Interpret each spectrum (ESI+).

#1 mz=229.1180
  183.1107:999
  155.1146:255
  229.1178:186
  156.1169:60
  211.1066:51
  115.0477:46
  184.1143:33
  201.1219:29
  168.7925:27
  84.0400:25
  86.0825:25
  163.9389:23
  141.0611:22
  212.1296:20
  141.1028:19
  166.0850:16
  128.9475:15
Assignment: C10H17N2O4+; most likely C10H16N2O4 as [M+H]+. No structure assigned. Elutes at 1.5 min.

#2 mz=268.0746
  181.0420:999 <C8H9N2OS+ from *Sc1nc2ccc(OC)cc2[nH]1>
  268.0749:462 <precursor>
  182.0468:121
  183.0395:46
  251.0486:34
  148.0627:28
  222.0697:27
  166.0185:25
  180.9639:24
  88.0356:23
  250.0439:20
  195.0021:13
  173.1014:13
  226.9425:12
  209.0820:12
  198.9503:11
  132.0452:11
Assignment: [M+H]+ of C11H13N3O3S, probably COc1ccc2nc(SCC(N)C(=O)O)[nH]c2c1. Elutes at 1.6 min.
Structure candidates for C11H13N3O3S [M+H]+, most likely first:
- COc1ccc2nc(SCC(N)C(=O)O)[nH]c2c1 0.71
- not listed 0.29

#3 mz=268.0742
  181.0424:999 <C8H9N2OS+ from *Sc1nc2ccc(OC)cc2[nH]1>
  268.0759:636 <precursor>
  182.0457:133
  183.0362:46
  166.0198:44
  166.9981:20
  81.0625:17
  203.1380:17
  222.0704:16
  179.1115:15
  233.0361:15
  246.9013:15
  257.0446:15
  148.0576:14
  132.0398:14
  88.0329:13
  89.0388:12
  180.8197:12
Assignment: [M+H]+ of C11H13N3O3S, probably COc1ccc2nc(SCC(N)C(=O)O)[nH]c2c1. Elutes at 1.6 min.
Structure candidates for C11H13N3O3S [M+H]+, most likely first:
- COc1ccc2nc(SCC(N)C(=O)O)[nH]c2c1 0.71
- not listed 0.29

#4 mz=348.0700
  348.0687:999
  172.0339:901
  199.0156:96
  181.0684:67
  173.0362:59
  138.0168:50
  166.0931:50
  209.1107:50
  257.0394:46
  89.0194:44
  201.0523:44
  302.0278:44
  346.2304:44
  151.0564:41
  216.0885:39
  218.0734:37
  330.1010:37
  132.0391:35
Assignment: Formula: undetermined. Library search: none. Elutes at 1.6 min.

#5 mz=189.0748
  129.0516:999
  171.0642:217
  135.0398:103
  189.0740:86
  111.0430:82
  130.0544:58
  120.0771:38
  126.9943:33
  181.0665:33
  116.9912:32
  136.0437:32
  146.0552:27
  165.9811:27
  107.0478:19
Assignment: Tentative composition C8H13O5+. Another ion of the same compound would help confirm this. Some main peaks are unassigned, so the spectrum may be mixed. Elutes at 1.6 min.

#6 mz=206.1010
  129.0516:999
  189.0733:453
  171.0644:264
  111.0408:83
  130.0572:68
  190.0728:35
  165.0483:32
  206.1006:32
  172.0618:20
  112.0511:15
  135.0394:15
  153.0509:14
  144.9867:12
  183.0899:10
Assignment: C8H16NO5+; most likely C8H12O5 as [M+NH4]+. No structure assigned. Some main peaks are unassigned, so the spectrum may be mixed. Elutes at 1.6 min.

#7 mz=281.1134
  281.1136:999 <precursor>
  235.1077:852 <C12H15N2O3+>
  166.0855:747 <C9H12NO2+>
  120.0777:663
  236.1073:203
  167.0873:98
  189.1147:96 <C12H15NO+•>
  145.1232:79
  109.0689:77
  186.0191:75
  121.0864:72 <C5H13O3+>
  121.0701:70
  208.9977:61
  181.0726:58
  120.0366:56
  255.0331:56
  100.0725:54
  190.0799:54
Assignment: [M+H]+ of C13H16N2O5; best candidate, uncertain: beta-aspartyl-phenylalanine, NC(CC(=O)NC(Cc1ccccc1)C(=O)O)C(=O)O. A better scan would help confirm this. Elutes at 1.6 min.
Structure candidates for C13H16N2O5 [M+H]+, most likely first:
- beta-aspartyl-phenylalanine, NC(CC(=O)NC(Cc1ccccc1)C(=O)O)C(=O)O 0.57
- Asp-Phe, NC(CC(=O)O)C(=O)NC(Cc1ccccc1)C(=O)O 0.05
- not listed 0.38

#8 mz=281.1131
  281.1121:999 <precursor>
  235.1075:996 <C12H15N2O3+>
  166.0856:923 <C9H12NO2+>
  120.0778:805
  189.1046:149
  89.0382:93 <C7H5+>
  166.0398:93
  121.0777:82
  153.0575:79
  233.0370:76
  130.0461:73
  219.0167:70
  186.0158:68
  261.0081:68
  143.0685:65
  181.0692:65
  252.9966:65
  167.0884:59
Assignment: [M+H]+ of C13H16N2O5; best candidate, uncertain: beta-aspartyl-phenylalanine, NC(CC(=O)NC(Cc1ccccc1)C(=O)O)C(=O)O. Elutes at 1.7 min.
Structure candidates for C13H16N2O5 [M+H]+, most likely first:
- beta-aspartyl-phenylalanine, NC(CC(=O)NC(Cc1ccccc1)C(=O)O)C(=O)O 0.54
- Asp-Phe, NC(CC(=O)O)C(=O)NC(Cc1ccccc1)C(=O)O 0.05
- not listed 0.41

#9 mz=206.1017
  129.0509:999
  189.0741:887 <C8H13O5+>
  171.0640:408 <C8H11O4+>
  111.0401:80
  153.0506:73
  130.0547:50
  165.0509:37
  190.0774:34
  135.0416:34
  172.0684:29
  163.0022:22
  178.0283:20
  189.0411:20
  83.0497:19
  189.0037:18
  132.0236:18
  112.0480:16
  102.9658:14
Assignment: C8H16NO5+; most likely C8H12O5 as [M+NH4]+. No structure assigned. Elutes at 1.7 min.
Structure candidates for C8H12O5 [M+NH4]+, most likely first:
- 2-[(2S,5R)-5-(carboxymethyl)oxolan-2-yl]acetic acid, O=C(O)CC1CCC(CC(=O)O)O1 0.21
- Isosorbide-2-acetate, CC(=O)OC1COC2C(O)COC12 0.04
- not listed 0.75

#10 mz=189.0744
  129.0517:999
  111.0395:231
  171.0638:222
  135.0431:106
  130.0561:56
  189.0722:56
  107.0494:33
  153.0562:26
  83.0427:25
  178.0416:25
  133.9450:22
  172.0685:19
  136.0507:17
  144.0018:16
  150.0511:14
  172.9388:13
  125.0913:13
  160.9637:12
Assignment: Mass differences fit H2O to 171.0638, 3 H2O to 135.0431. Formula: undetermined. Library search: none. Elutes at 1.7 min.

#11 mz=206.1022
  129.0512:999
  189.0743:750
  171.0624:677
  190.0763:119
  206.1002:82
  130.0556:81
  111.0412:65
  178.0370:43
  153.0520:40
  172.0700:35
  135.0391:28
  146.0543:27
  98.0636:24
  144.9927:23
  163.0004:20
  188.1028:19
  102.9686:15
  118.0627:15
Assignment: C8H16NO5+; most likely C8H12O5 as [M+NH4]+. No structure assigned. Elutes at 1.7 min.

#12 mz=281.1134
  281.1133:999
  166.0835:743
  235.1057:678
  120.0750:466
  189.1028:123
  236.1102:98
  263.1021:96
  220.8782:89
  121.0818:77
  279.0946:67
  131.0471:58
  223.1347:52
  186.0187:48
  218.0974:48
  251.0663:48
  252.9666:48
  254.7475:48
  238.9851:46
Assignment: C13H17N2O5+; most likely C13H16N2O5 as [M+H]+. No structure assigned. Elutes at 1.7 min.

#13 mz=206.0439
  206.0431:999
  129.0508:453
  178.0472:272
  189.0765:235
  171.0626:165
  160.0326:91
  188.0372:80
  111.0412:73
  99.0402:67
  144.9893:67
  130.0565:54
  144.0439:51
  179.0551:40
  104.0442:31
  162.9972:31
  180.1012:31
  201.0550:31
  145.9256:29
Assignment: Ion formula C10H8NO4+; adduct and structure open. A better scan would help confirm this. Elutes at 1.7 min.

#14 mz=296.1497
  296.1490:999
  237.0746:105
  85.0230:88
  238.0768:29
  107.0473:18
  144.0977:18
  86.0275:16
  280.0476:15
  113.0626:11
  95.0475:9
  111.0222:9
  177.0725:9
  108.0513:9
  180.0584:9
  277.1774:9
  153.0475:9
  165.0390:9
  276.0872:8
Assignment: Tentative composition C15H22NO5+. A better scan would help confirm this. Elutes at 1.8 min.

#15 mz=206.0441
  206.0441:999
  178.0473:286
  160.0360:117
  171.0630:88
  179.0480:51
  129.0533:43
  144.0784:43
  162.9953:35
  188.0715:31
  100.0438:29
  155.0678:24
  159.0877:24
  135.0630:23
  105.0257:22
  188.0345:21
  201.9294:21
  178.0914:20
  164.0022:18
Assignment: Ion formula C10H8NO4+; adduct and structure open. A better scan would help confirm this. Elutes at 1.8 min.

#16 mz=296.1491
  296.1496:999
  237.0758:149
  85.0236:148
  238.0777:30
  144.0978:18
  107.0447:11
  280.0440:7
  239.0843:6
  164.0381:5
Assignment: Tentative composition C15H22NO5+. Elutes at 1.8 min.

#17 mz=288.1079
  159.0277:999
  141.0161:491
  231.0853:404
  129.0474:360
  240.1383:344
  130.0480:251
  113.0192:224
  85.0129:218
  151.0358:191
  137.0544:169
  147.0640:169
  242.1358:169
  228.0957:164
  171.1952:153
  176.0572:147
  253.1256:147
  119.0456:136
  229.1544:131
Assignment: [M+NH4]+ of C12H14O7; a weak lead is Phenyl glucuronide, O=C(O)C1OC(Oc2ccccc2)C(O)C(O)C1O or something close to it. Some main peaks are unassigned, so the spectrum may be mixed. Elutes at 1.8 min.

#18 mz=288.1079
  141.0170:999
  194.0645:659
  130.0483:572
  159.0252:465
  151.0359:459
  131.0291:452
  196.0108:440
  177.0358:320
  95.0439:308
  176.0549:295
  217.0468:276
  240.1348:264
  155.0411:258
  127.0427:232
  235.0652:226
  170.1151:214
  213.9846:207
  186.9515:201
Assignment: Tentative composition C12H18NO7+. Some main peaks are unassigned, so the spectrum may be mixed. Elutes at 1.8 min.

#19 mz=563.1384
  293.0621:999 <C12H14NaO7+>
  199.0207:222 <C6H8NaO6+>
  294.0607:141
  295.0671:62
  337.1035:54 <C18H18NaO5+>
  330.9558:42
  215.0538:39
  280.0432:39
  231.0754:38
  304.9592:38
  440.6602:38
  560.8546:38
  444.0423:34
  228.0359:31
  457.6770:31
  306.9251:30
  200.9947:28
  469.0729:28
Assignment: [2M+Na]+ of C12H14O7; a weak lead is Phenyl glucuronide, O=C(O)C1OC(Oc2ccccc2)C(O)C(O)C1O or something close to it. Another ion of the same compound would help confirm this. Elutes at 1.8 min.

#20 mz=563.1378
  293.0631:999
  199.0208:527 <C6H8NaO6+>
  294.0656:163
  337.1028:147 <C18H18NaO5+>
  338.1078:88
  285.0052:84 <C5H10NaO12+>
  408.0796:69
  98.9742:67
  228.0283:63
  553.7867:57
  251.0812:53
  421.0098:51
  310.1109:49
  295.0630:47 <C8H16NaO10+>
  286.0017:45
  483.0294:45
  234.0934:43
  293.0063:43
Assignment: [2M+Na]+ of C12H14O7; a weak lead is Phenyl glucuronide, O=C(O)C1OC(Oc2ccccc2)C(O)C(O)C1O or something close to it. Another ion of the same compound would help confirm this. Elutes at 1.8 min.

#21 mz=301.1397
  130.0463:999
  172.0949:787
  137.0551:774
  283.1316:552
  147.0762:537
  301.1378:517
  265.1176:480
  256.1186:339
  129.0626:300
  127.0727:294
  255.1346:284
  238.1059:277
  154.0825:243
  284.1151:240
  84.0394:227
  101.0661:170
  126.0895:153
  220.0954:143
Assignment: Mass differences fit 2 H2O to 265.1176, CH3NO to 256.1186, CH2O2 to 255.1346. Formula: undetermined. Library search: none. Elutes at 1.8 min.

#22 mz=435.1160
  435.1154:999 <precursor>
  283.1316:619
  268.1065:303 <C15H14N3O2+>
  314.0964:181
  135.0514:174
  148.0591:124 <C5H10NO4+>
  284.1369:106
  252.1174:68 <C14H20O2S+•>
  269.2884:66
  269.1221:57
  224.1933:54
  164.9211:52
  198.0895:50
  284.1626:50 <C18H22NO2+>
  220.9743:48
  223.0464:45 <C8H7N4O4+>
  245.0549:45 <C12H9N2O4+>
  282.9699:43
Assignment: Tentative composition C19H23N4O4S2+. A better scan would help confirm this. Elutes at 1.9 min.
Structure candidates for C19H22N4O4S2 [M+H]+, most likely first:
- COc1ccc2nc(-n3cc(C)c(=O)c(C)c3CSSCC(N)C(=O)O)[nH]c2c1 0.25
- not listed 0.75

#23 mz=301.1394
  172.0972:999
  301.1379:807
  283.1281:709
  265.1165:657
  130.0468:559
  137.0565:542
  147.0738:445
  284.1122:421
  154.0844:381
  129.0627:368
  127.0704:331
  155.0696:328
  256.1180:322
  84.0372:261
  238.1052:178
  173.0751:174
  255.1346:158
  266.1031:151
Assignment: Mass differences fit NH3 to 284.1122, H2O to 283.1281, 2 H2O to 265.1165, C5H7NO3 to 172.0972. Formula: undetermined. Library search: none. Elutes at 1.9 min.

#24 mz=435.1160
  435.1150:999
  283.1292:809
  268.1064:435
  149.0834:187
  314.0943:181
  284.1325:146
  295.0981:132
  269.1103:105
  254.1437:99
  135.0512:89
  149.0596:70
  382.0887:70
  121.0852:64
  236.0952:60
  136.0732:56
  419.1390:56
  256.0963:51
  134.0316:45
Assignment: Tentative composition C19H23N4O4S2+. A better scan would help confirm this. Elutes at 1.9 min.

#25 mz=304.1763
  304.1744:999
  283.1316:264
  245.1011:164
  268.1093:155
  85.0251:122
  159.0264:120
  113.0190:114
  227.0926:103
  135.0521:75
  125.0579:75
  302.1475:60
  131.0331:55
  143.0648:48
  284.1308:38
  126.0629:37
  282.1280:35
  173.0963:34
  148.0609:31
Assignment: Tentative composition C14H26NO6+. A better scan would help confirm this. Elutes at 1.9 min.

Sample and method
Organism or sample type: Homo sapiens
Mass spectrometer: maXis
Material: urine
Clinical group: healthy
Study: DrugMetabolism
